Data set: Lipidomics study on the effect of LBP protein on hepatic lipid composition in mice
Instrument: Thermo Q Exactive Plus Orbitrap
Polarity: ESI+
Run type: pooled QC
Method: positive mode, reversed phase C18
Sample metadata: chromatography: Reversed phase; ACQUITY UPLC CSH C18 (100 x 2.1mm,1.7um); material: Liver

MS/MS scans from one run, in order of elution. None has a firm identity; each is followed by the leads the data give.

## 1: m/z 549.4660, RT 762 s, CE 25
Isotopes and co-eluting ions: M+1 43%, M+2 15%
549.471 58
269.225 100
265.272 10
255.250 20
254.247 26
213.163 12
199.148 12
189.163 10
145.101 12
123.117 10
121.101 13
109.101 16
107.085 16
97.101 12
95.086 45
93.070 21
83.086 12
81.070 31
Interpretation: By mass alone: 145.101 C11H13+, 123.117 C9H15+, 121.101 C9H13+, 109.101 C8H13+, 107.085 C8H11+, 97.101 C7H13+, 95.086 C7H11+, 93.070 C7H9+, 83.086 C6H11+, 81.070 C6H9+. No formula scored well. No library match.

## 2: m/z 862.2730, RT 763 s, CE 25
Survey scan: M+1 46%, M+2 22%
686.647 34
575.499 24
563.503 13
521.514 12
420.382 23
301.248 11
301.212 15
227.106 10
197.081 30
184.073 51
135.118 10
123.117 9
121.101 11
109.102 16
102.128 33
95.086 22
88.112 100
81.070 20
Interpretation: By mass alone: 135.118 C10H15+, 123.117 C9H15+, 121.101 C9H13+, 109.102 C8H13+, 102.128 C6H16N+, 95.086 C7H11+, 88.112 C5H14N+, 81.070 C6H9+. No formula scored well. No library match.

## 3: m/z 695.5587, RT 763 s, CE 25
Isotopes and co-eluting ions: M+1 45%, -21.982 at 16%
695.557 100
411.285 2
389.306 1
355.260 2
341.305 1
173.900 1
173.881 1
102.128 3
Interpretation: Ion formula probably C43H76NaO5+.

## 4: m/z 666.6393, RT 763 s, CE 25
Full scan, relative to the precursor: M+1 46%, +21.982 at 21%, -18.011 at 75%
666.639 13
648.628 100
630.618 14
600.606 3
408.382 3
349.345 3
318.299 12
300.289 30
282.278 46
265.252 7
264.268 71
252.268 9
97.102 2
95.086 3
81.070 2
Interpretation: Composition C42H84NO4+; not identified further.

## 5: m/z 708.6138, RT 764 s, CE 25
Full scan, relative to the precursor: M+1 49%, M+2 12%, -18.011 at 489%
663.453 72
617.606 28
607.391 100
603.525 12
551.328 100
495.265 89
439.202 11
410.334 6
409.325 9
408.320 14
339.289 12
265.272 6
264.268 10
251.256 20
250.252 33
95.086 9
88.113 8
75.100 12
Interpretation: By mass alone: 95.086 C7H11+, 88.113 C5H14N+. No formula scored well. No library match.

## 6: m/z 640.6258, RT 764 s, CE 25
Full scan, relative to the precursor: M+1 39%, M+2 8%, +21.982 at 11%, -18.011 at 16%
640.617 20
622.612 100 C40H80NO3+ (H2O lost)
605.545 4
604.603 15 C40H78NO2+ (2 H2O lost)
340.357 11 C22H46NO+
318.299 15
300.289 33 C18H38NO2+
282.278 34
265.252 7
264.268 22 C18H34N+
252.268 3
109.101 2
97.101 2
95.086 4
81.070 3
Interpretation: Probably Cer 40:0;O3, C40H81NO4, as [M+H]+.

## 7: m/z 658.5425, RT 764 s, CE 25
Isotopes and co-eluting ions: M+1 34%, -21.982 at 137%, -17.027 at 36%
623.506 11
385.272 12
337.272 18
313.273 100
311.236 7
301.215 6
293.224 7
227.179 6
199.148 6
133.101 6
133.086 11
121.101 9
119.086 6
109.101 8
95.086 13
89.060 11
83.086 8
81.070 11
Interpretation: Composition C41H72NO5+; not identified further.

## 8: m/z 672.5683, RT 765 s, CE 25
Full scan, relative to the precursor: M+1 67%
552.913 29
413.229 25
413.059 27
387.290 92
327.290 29 C20H39O3+
311.237 37
301.253 34 C21H33O+
301.217 75
264.269 41 C18H34N+
196.112 24
133.086 66
132.829 25
109.102 32 C8H13+
89.060 100
88.112 43 C5H14N+
Interpretation: Probably Cer 41:2;O2, C41H79NO3, as [M+K]+. Another ion of the same compound would help confirm this.

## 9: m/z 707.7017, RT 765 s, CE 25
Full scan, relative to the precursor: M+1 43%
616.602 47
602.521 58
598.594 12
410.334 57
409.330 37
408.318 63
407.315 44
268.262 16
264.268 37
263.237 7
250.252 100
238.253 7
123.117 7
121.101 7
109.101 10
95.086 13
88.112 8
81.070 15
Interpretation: By mass alone: 123.117 C9H15+, 121.101 C9H13+, 109.101 C8H13+, 95.086 C7H11+, 88.112 C5H14N+, 81.070 C6H9+. No formula scored well. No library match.

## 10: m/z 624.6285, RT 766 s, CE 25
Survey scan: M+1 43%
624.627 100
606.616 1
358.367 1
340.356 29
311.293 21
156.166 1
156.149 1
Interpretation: Ion formula probably C40H82NO3+. This spectrum alone may not be enough to confirm it.

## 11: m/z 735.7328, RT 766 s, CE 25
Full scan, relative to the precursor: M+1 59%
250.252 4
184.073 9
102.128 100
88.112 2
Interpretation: By mass alone: 102.128 C6H16N+. Tentative formulas, best first: C47H95N2O3+ (score 0.16, explains 57%). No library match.

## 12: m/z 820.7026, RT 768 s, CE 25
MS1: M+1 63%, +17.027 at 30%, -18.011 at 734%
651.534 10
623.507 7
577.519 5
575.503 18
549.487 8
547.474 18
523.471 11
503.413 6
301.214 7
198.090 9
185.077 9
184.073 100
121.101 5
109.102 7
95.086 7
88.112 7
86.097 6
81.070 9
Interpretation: By mass alone: 109.102 C8H13+, 95.086 C7H11+, 88.112 C5H14N+, 86.097 C5H12N+, 81.070 C6H9+. No formula scored well. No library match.

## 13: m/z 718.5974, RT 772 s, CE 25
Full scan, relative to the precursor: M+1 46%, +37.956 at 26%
601.518 100 C39H69O4+ (C5H11NO2 lost)
577.514 6
421.330 73
419.315 76
397.330 11
265.252 6 C18H33O+
263.236 5 C18H31O+
203.179 4 C15H23+
184.073 4
135.117 4 C10H15+
123.117 4
121.101 5 C9H13+
109.101 6 C8H13+
95.086 11 C7H11+
88.112 36
83.086 5 C6H11+
83.050 48 C5H7O+
81.070 9 C6H9+
Interpretation: Ion formula probably C44H80NO6+.

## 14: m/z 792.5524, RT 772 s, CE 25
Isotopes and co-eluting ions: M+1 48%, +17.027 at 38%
651.534 100
603.535 38 C39H71O4+ (C6H8NO4P lost)
519.402 9
495.403 9
493.388 74 C30H53O5+
491.374 11 C30H51O5+
265.252 6 C18H33O+
264.268 7 C18H34N+
184.073 17 C5H15NO4P+
173.117 8 C9H17O3+
119.085 5 C9H11+
109.101 17 C8H13+
97.102 5 C7H13+
95.086 12 C7H11+
93.070 5 C7H9+
91.055 6 C7H7+
83.086 6 C6H11+
81.070 9 C6H9+
Interpretation: Composition C45H79NO8P+; not identified further. Class: Glycerophospholipids.

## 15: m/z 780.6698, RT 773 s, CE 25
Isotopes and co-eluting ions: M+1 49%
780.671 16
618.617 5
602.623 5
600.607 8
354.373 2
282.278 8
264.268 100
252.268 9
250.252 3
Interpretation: Composition C47H90NO7+; not identified further.

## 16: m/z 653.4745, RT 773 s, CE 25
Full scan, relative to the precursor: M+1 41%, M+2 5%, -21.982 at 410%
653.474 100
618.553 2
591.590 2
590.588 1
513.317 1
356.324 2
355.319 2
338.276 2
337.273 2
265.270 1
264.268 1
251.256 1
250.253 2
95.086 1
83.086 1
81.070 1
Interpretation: Composition C39H66NaO6+; not identified further. Another ion of the same compound would help confirm this.

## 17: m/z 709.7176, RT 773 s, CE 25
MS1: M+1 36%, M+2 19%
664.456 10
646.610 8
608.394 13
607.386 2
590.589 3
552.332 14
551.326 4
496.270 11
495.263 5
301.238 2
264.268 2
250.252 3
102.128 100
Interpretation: By mass alone: 102.128 C6H16N+. Tentative formulas, best first: C45H93N2O3+ (score 0.16, explains 30%). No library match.

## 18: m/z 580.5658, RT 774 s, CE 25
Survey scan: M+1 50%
520.506 5
301.238 3
284.295 3
282.279 100 C18H36NO+
282.241 2
264.268 13 C18H34N+
239.237 3
184.073 6
123.117 3
109.101 4 C8H13+
97.101 4
95.086 7 C7H11+
85.102 4 C6H13+
83.086 5 C6H11+
81.070 5 C6H9+
Interpretation: Composition C37H74NO3+; not identified further.

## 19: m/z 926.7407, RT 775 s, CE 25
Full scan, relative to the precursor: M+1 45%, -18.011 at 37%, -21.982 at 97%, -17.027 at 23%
629.463 56
599.504 100 C39H67O4+
337.273 53
313.274 25 C19H37O3+
293.210 68
275.200 30
135.116 30 C10H15+
125.096 48 C8H13O+
121.101 38 C9H13+
109.101 45 C8H13+
105.070 25 C8H9+
102.128 39
95.086 74 C7H11+
93.070 39 C7H9+
91.054 31 C7H7+
88.113 32
83.086 27 C6H11+
81.070 67 C6H9+
Interpretation: Ion formula probably C57H100NO8+. A better scan would help confirm this.

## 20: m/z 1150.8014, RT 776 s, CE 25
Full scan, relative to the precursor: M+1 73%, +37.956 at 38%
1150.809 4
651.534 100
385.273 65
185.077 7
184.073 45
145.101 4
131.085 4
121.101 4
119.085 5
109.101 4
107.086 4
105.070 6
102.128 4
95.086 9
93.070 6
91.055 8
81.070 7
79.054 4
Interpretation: By mass alone: 105.070 C8H9+, 95.086 C7H11+, 93.070 C7H9+, 91.055 C7H7+, 81.070 C6H9+. No formula scored well. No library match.

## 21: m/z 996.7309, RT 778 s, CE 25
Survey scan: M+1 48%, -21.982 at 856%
996.729 100 C54H103NNaO13+ precursor
834.679 1 C48H93NNaO8+ (C6H10O5 lost)
249.170 1 C12H25O5+
Interpretation: A weak lead: Hex2Cer 42:1;O2, C54H103NO13, [M+Na]+. Another ion of the same compound would help confirm this.

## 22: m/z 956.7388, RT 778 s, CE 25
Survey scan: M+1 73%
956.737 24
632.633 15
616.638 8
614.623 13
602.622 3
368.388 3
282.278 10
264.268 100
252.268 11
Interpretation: Ion formula probably C54H102NO12+. Another ion of the same compound would help confirm this.

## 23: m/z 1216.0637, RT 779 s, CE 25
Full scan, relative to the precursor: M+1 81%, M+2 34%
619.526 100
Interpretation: Composition C74H144NaO10+; not identified further. Another ion of the same compound would help confirm this. Much of the strong signal is not assigned to this ion.

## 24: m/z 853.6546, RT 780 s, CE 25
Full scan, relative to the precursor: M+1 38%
853.654 54 C47H95KN2O6P+ precursor
794.581 100 C44H86KNO6P+ (C3H9N lost)
712.627 2
670.589 15
580.538 3
185.076 2
184.073 20
162.955 55
86.097 27 C5H12N+
Interpretation: Probably SM 42:1;O2, C47H95N2O6P, as [M+K]+. Another ion of the same compound would help confirm this.

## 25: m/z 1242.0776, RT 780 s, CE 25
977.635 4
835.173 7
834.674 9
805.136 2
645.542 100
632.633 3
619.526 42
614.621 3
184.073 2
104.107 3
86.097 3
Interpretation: Ion formula probably C78H145O10+. Another ion of the same compound would help confirm this. Much of the strong signal is not assigned to this ion.
